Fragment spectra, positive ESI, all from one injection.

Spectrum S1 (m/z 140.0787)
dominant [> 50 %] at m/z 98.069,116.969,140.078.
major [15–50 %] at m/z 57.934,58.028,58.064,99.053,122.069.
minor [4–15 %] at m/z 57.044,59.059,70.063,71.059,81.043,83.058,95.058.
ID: Precursor loses H2O to 122.069, C2H2O to 98.069. By mass alone: 58.064 C3H8N+, 58.028 C2H4NO+, 57.044 C2H5N2+. RT 7.2 min.

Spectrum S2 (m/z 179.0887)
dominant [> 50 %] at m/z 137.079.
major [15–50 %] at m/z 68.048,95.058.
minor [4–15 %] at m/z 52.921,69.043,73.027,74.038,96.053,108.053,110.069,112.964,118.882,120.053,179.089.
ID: Precursor loses C2H2O to 137.079. By mass alone: 69.043 C3H5N2+. RT 7.2 min.

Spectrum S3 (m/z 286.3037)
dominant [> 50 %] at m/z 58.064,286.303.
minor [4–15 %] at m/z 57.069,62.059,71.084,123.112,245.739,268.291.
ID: By mass alone: 62.059 C2H8NO+, 58.064 C3H8N+, 57.069 C4H9+. RT 7.2 min.

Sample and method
Species: Mus musculus
Acquired on: Q Exactive
Dataset: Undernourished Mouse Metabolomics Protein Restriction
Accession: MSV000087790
